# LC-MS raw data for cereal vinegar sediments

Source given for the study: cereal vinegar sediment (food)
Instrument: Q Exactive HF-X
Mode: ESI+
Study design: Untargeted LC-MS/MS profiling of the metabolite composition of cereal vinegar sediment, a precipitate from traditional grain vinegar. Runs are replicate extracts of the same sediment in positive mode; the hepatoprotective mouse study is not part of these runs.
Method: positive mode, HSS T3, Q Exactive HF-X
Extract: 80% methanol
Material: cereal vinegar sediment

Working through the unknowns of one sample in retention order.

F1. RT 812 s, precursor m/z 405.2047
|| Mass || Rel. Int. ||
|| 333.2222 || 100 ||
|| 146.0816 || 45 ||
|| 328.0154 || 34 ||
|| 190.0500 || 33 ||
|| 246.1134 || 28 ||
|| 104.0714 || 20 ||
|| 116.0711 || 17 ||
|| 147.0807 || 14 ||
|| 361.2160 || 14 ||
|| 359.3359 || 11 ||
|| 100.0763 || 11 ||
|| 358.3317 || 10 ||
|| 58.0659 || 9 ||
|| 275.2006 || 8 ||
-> Precursor loses CO2 to 361.2160. Small ions: 146.0816 C6H12NO3+, 116.0711 C5H10NO2+, 104.0714 C4H10NO2+, 100.0763 C5H10NO+, 58.0659 C3H8N+.

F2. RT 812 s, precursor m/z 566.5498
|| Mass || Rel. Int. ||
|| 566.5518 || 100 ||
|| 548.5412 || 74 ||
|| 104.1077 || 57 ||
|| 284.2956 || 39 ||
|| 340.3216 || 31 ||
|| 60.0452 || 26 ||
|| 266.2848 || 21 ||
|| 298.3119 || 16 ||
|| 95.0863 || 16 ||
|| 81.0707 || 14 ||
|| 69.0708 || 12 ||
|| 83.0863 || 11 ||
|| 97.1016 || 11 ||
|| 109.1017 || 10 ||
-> Ion formula probably C36H72NO3+.
Peaks: 60.0452: C2H6NO+ | 69.0708: C5H9+ | 81.0707: C6H9+ | 83.0863: C6H11+ | 95.0863: C7H11+ | 97.1016: C7H13+ | 104.1077: C5H14NO+ | 109.1017: C8H13+ | 266.2848: C18H36N+ | 284.2956: C18H38NO+ | 298.3119: C19H40NO+ | 340.3216: C21H42NO2+ | 548.5412: C36H70NO2+ (loss of H2O) | 566.5518: C36H72NO3+ (precursor)

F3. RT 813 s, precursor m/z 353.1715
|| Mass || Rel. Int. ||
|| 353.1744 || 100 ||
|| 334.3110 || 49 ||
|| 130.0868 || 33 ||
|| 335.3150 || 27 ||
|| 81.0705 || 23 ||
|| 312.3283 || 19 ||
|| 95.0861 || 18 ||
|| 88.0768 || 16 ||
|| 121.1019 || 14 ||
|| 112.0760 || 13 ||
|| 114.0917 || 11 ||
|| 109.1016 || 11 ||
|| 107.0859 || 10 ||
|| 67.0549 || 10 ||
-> Small ions: 130.0868 C6H12NO2+, 121.1019 C9H13+, 114.0917 C6H12NO+, 112.0760 C6H10NO+, 109.1016 C8H13+, 107.0859 C8H11+, 95.0861 C7H11+, 81.0705 C6H9+, 67.0549 C5H7+.

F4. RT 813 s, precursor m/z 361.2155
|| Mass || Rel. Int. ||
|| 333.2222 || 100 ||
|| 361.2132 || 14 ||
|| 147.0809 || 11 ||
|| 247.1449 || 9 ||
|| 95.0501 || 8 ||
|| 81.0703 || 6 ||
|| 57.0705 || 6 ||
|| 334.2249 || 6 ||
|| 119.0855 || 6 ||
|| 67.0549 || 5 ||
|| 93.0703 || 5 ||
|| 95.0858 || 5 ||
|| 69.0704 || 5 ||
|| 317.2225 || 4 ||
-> Precursor loses CO to 333.2222. Ranked ion formulas (unconfirmed): C25H29O2+ (score 0.64, explains 82%); C17H33N2O4S+ (score 0.36, explains 91%). If C25H29O2+: peaks explained: 333.2222 C24H29O+, 147.0809 C10H11O+, 119.0855 C9H11+, 95.0858 C7H11+, 95.0501 C6H7O+, 93.0703 C7H9+, 81.0703 C6H9+, 69.0704 C5H9+, 67.0549 C5H7+, 57.0705 C4H9+.

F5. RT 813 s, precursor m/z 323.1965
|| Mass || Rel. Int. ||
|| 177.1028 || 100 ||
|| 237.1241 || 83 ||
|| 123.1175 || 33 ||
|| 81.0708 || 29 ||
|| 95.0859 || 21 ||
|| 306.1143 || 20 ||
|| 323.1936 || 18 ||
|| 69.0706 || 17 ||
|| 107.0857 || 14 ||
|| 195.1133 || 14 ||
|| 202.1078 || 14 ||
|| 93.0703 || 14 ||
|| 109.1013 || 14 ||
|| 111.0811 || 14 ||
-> Ion formula probably C17H27N2O4+. The call may need more than this one scan.
Peaks: 69.0706: C5H9+ | 81.0708: C6H9+ | 93.0703: C7H9+ | 95.0859: C7H11+ | 107.0857: C8H11+ | 109.1013: C8H13+ | 111.0811: C7H11O+ | 123.1175: C9H15+ | 177.1028: C10H13N2O+ (loss of C7H14O3) | 195.1133: C10H15N2O2+ (loss of C7H12O2) | 202.1078: C9H16NO4+ (loss of C8H11N) | 237.1241: C12H17N2O3+ (loss of C5H10O)

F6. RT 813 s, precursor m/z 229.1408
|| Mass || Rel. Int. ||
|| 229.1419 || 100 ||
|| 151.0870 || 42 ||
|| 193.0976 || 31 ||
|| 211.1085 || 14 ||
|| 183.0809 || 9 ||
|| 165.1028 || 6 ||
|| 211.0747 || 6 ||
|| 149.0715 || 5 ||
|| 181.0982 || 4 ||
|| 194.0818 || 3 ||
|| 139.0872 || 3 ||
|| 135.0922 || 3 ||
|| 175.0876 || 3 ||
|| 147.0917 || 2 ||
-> Small ions: 147.0917 C9H11N2+.

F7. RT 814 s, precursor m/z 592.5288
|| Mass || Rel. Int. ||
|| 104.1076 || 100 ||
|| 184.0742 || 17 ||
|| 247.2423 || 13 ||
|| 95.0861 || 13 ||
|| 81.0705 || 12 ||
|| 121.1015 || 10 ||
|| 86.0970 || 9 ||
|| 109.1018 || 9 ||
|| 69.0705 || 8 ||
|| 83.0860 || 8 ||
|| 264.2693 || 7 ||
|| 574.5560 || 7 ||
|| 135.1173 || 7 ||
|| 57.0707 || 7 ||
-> Ion formula probably C37H70NO4+. This ion alone may not settle the call.
Peaks: 57.0707: C4H9+ | 69.0705: C5H9+ | 81.0705: C6H9+ | 83.0860: C6H11+ | 95.0861: C7H11+ | 109.1018: C8H13+ | 121.1015: C9H13+ | 135.1173: C10H15+ | 184.0742: C9H12O4+• | 247.2423: C18H31+ | 264.2693: C18H34N+

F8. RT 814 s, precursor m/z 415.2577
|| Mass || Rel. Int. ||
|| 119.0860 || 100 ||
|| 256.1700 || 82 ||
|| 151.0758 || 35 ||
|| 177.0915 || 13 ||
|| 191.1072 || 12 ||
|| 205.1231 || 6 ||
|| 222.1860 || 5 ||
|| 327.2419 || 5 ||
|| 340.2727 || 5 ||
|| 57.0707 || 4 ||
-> Small ions: 119.0860 C9H11+. Ranked ion formulas (unconfirmed): C24H35N2O4+ (score 0.09, explains 85%).

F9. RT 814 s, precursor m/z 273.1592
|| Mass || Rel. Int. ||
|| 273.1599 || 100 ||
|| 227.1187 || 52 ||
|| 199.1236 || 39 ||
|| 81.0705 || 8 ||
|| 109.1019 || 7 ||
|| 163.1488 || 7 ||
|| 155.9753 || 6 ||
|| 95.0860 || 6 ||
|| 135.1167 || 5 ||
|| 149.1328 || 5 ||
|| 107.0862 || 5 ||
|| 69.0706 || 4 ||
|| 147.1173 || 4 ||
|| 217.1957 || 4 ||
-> Ion formula probably C16H21N2O2+.
Peaks: 69.0706: C5H9+ | 81.0705: C6H9+ (loss of C10H12N2O2) | 95.0860: C7H11+ (loss of C9H10N2O2) | 107.0862: C8H11+ (loss of C8H10N2O2) | 109.1019: C8H13+ (loss of C8H8N2O2) | 135.1167: C10H15+ (loss of C6H6N2O2) | 147.1173: C11H15+ (loss of C5H6N2O2) | 149.1328: C11H17+ (loss of C5H4N2O2) | 163.1488: C12H19+ (loss of C4H2N2O2) | 199.1236: C13H15N2+ (loss of C3H6O2) | 227.1187: C14H15N2O+ (loss of C2H6O) | 273.1599: C16H21N2O2+ (precursor)

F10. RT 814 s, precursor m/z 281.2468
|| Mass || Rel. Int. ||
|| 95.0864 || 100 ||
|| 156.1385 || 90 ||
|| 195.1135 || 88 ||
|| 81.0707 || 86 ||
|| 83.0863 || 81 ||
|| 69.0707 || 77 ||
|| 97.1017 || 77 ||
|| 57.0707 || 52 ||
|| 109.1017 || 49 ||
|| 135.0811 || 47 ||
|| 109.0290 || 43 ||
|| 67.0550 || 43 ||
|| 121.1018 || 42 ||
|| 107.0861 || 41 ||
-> Small ions: 121.1018 C9H13+, 109.1017 C8H13+, 107.0861 C8H11+, 97.1017 C7H13+, 95.0864 C7H11+, 83.0863 C6H11+, 81.0707 C6H9+, 69.0707 C5H9+, 67.0550 C5H7+, 57.0707 C4H9+.

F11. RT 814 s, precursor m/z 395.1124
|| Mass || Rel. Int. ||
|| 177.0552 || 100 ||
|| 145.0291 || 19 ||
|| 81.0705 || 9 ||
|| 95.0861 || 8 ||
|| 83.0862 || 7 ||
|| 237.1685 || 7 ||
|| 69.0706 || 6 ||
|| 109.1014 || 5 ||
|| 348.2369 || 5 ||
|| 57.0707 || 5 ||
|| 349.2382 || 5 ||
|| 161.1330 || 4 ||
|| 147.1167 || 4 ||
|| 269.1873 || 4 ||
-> Ion formula probably C22H19O7+.
Peaks: 57.0707: C4H9+ | 69.0706: C5H9+ | 81.0705: C6H9+ | 83.0862: C6H11+ | 95.0861: C7H11+ | 145.0291: C9H5O2+ | 177.0552: C10H9O3+

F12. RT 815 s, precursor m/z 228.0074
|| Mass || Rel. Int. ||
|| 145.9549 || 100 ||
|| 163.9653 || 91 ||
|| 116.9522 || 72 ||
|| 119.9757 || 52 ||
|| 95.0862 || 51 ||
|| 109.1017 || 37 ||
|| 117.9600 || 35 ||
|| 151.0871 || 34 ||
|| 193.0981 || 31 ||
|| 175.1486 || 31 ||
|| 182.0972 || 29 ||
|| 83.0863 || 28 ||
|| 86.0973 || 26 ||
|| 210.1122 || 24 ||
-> No confident match or formula.

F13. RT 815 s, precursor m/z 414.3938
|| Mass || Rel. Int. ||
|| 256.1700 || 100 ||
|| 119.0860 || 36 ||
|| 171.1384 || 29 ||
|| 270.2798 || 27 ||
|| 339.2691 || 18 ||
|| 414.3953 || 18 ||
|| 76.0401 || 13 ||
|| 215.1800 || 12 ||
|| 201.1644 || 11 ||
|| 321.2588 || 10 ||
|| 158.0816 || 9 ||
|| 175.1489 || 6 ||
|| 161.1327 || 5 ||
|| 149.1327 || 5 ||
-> Small ions: 161.1327 C12H17+, 158.0816 C7H12NO3+, 119.0860 C9H11+, 76.0401 C2H6NO2+.

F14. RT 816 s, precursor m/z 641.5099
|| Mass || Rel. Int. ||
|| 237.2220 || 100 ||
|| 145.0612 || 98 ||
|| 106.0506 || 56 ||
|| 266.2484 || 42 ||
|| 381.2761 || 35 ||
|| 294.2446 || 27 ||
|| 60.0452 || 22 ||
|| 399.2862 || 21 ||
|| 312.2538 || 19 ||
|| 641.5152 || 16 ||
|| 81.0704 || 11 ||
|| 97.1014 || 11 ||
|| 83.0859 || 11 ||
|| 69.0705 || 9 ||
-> C36H69N2O7+; most likely C36H68N2O7 as [M+H]+. No structure assigned. Class: Carboxylic acids and derivatives.
Peaks: 60.0452: C2H6NO+ | 69.0705: C5H9+ | 81.0704: C6H9+ | 83.0859: C6H11+ | 97.1014: C7H13+ | 106.0506: C3H8NO3+ | 145.0612: C5H9N2O3+ | 237.2220: C16H29O+ | 266.2484: C17H32NO+ | 294.2446: C18H32NO2+ | 312.2538: C18H34NO3+ | 381.2761: C21H37N2O4+ | 399.2862: C21H39N2O5+ | 641.5152: C36H69N2O7+ (precursor)
Chance of each structure for C36H68N2O7 [M+H]+: CC(C)CCCCCCCCCCCC(=O)OC(CCCCCCCCCCC(C)C)CC(=O)NCC(=O)NC(CO)C(=O)O 10% | Topostin D (D640), CCCCCCCCCCCCCC(CC(=O)NCC(=O)NC(CO)C(=O)O)OC(=O)CCCCCCCCCCCC(C)C 8% | not listed 82%

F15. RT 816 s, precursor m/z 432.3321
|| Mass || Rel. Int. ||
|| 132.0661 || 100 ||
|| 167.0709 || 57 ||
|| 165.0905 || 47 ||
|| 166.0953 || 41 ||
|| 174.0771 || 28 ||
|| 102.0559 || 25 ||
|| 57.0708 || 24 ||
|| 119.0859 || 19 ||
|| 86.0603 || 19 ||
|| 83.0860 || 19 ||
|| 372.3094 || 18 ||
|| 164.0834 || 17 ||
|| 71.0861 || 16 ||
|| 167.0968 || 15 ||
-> Ion formula probably C23H46NO6+.
Peaks: 57.0708: C4H9+ | 71.0861: C5H11+ | 83.0860: C6H11+ | 119.0859: C9H11+ | 164.0834: C10H12O2+• | 167.0709: C9H11O3+ | 174.0771: C7H12NO4+

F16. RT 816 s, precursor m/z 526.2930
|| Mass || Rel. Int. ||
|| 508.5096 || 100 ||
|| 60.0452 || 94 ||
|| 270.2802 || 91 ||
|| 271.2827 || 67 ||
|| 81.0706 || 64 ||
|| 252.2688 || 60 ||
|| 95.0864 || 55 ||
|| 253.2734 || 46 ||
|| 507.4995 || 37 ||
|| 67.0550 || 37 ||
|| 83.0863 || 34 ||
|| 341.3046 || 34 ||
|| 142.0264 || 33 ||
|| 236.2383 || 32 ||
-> Small ions: 95.0864 C7H11+, 83.0863 C6H11+, 81.0706 C6H9+, 67.0550 C5H7+, 60.0452 C2H6NO+.

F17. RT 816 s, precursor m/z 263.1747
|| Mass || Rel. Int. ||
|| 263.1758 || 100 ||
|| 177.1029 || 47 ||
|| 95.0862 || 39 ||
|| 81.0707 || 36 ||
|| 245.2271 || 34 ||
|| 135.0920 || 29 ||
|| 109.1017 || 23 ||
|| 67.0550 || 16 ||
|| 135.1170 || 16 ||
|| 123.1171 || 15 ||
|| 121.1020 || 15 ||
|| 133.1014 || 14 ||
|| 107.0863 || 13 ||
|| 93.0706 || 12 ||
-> Small ions: 135.1170 C10H15+, 135.0920 C8H11N2+, 133.1014 C10H13+, 123.1171 C9H15+, 121.1020 C9H13+, 109.1017 C8H13+, 107.0863 C8H11+, 95.0862 C7H11+, 93.0706 C7H9+, 81.0707 C6H9+, 67.0550 C5H7+. Ranked ion formulas (unconfirmed): C15H23N2O2+ (score 0.38, explains 89%).

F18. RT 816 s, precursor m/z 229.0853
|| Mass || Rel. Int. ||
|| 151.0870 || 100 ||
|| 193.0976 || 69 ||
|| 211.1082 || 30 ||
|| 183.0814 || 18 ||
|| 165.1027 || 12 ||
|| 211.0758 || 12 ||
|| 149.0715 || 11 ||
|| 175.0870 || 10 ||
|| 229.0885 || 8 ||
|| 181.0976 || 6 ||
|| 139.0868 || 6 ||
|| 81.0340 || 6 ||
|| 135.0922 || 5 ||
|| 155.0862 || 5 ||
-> Ion formula probably C14H13O3+.

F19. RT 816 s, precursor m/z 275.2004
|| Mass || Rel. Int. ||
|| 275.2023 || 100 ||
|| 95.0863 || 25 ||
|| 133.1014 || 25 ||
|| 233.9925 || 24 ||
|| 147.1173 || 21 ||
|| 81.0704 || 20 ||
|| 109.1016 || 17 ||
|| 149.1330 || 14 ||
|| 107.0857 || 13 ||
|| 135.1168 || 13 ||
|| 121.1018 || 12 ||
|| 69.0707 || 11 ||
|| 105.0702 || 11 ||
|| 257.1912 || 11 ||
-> Ion formula C18H27O2+; adduct and structure open. This scan alone may not settle the call.
Peaks: 69.0707: C5H9+ | 81.0704: C6H9+ (loss of C12H18O2) | 95.0863: C7H11+ (loss of C11H16O2) | 105.0702: C8H9+ (loss of C10H18O2) | 107.0857: C8H11+ (loss of C10H16O2) | 109.1016: C8H13+ (loss of C10H14O2) | 121.1018: C9H13+ (loss of C9H14O2) | 133.1014: C10H13+ (loss of C8H14O2) | 135.1168: C10H15+ (loss of C8H12O2) | 147.1173: C11H15+ (loss of C7H12O2) | 149.1330: C11H17+ (loss of C7H10O2) | 257.1912: C18H25O+ (loss of H2O) | 275.2023: C18H27O2+ (precursor)

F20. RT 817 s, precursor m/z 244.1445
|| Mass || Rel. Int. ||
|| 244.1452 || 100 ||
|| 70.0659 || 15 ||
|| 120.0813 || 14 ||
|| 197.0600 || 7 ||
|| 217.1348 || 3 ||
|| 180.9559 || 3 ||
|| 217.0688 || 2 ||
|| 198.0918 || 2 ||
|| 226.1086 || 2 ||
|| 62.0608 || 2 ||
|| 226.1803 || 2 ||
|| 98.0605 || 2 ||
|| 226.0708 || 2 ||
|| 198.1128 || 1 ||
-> Ion formula probably C14H18N3O+.
Peaks: 62.0608: C2H8NO+ (loss of C12H10N2) | 70.0659: C4H8N+ (loss of C10H10N2O) | 98.0605: C5H8NO+ (loss of C9H10N2) | 120.0813: C8H10N+ (loss of C6H8N2O) | 198.0918: C13H12NO+ (loss of CH6N2) | 217.1348: C13H17N2O+ (loss of HCN) | 244.1452: C14H18N3O+ (precursor)

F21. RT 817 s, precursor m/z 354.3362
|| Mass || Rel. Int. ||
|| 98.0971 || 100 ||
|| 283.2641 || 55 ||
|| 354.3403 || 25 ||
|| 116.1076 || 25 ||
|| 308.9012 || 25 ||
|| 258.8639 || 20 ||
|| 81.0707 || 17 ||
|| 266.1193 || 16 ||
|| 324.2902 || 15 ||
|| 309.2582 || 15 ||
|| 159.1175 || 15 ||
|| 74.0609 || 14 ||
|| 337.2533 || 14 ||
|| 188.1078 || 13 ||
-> C22H44NO2+; most likely C22H43NO2 as [M+H]+. No structure assigned.
Peaks: 74.0609: C3H8NO+ | 81.0707: C6H9+ | 98.0971: C6H12N+ | 116.1076: C6H14NO+ | 159.1175: C12H15+ (loss of C10H29NO2) | 283.2641: C18H35O2+ (loss of C4H9N) | 324.2902: C20H38NO2+ (loss of C2H6) | 354.3403: C22H44NO2+ (precursor)

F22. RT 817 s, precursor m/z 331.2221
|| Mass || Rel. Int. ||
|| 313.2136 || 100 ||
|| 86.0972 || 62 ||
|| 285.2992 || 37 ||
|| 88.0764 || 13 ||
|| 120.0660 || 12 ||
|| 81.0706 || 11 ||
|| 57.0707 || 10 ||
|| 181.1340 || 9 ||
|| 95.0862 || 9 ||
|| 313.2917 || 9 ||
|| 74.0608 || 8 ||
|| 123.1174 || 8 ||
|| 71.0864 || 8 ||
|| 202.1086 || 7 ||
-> Precursor loses H2O to 313.2136. Small ions: 123.1174 C9H15+, 120.0660 C4H10NO3+, 95.0862 C7H11+, 88.0764 C4H10NO+, 86.0972 C5H12N+, 81.0706 C6H9+, 74.0608 C3H8NO+, 71.0864 C5H11+, 57.0707 C4H9+. Possible markers: 86.0972 (leucine or isoleucine immonium).

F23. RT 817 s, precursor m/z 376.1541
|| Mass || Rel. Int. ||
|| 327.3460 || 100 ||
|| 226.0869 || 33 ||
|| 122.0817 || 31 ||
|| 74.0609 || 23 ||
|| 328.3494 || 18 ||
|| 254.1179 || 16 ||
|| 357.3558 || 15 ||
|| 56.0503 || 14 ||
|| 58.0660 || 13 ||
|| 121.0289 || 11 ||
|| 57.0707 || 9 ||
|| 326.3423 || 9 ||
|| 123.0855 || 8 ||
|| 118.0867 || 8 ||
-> Small ions: 122.0817 C4H12NO3+, 118.0867 C5H12NO2+, 74.0609 C3H8NO+, 58.0660 C3H8N+, 57.0707 C4H9+, 56.0503 C3H6N+.

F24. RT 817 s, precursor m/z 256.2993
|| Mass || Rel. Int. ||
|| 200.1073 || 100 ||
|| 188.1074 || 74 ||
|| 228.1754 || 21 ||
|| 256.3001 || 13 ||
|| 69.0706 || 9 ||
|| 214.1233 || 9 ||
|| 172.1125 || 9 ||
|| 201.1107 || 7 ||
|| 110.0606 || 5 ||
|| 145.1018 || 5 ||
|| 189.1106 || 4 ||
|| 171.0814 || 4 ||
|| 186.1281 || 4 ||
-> Not annotated.

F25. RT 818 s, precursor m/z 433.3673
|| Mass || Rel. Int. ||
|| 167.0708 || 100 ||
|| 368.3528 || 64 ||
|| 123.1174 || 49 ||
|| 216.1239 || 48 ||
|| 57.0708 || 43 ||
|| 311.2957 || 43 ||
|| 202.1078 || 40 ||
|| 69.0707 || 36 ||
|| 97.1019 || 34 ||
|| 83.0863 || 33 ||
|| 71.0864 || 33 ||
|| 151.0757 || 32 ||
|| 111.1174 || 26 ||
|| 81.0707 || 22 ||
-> Ion formula probably C28H49O3+.
Peaks: 57.0708: C4H9+ | 69.0707: C5H9+ | 71.0864: C5H11+ | 81.0707: C6H9+ | 83.0863: C6H11+ | 97.1019: C7H13+ | 111.1174: C8H15+ | 123.1174: C9H15+ | 151.0757: C9H11O2+ | 167.0708: C9H11O3+ | 311.2957: C20H39O2+ (loss of C8H10O)

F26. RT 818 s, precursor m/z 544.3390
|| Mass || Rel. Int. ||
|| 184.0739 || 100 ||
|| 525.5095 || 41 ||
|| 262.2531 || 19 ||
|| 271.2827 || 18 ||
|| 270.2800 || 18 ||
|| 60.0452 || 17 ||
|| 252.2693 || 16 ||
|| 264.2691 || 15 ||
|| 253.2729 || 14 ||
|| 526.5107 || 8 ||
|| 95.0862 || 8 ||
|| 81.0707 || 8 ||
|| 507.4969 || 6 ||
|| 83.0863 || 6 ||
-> C28H51NO7P+; most likely C28H50NO7P as [M+H]+. No structure assigned. Class: Glycerophospholipids.
Peaks: 60.0452: C2H6NO+ | 81.0707: C6H9+ | 83.0863: C6H11+ | 95.0862: C7H11+ | 184.0739: C5H15NO4P+ | 252.2693: C17H34N+ | 262.2531: C18H32N+ | 264.2691: C18H34N+ | 270.2800: C17H36NO+

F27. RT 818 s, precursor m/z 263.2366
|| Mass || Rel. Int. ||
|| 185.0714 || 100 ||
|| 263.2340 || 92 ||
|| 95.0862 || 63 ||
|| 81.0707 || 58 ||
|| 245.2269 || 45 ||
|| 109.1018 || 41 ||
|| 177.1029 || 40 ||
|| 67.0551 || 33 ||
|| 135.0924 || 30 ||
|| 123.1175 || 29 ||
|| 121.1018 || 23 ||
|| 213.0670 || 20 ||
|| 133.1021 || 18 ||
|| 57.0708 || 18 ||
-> Precursor loses H2O to 245.2269. Small ions: 133.1021 C10H13+, 123.1175 C9H15+, 121.1018 C9H13+, 109.1018 C8H13+, 95.0862 C7H11+, 81.0707 C6H9+, 67.0551 C5H7+.

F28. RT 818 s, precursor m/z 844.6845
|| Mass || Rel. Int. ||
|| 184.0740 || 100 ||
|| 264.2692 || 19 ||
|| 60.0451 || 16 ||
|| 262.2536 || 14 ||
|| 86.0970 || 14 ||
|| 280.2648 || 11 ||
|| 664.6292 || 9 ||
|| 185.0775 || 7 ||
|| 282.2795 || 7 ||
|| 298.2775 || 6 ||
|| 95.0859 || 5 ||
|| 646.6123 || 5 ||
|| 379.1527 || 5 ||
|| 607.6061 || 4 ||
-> Small ions: 95.0859 C7H11+, 86.0970 C5H12N+, 60.0451 C2H6NO+.

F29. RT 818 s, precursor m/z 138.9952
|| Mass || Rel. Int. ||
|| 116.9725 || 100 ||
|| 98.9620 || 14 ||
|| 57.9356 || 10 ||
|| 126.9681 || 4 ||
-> Reads as inorganic or metal-containing ion.
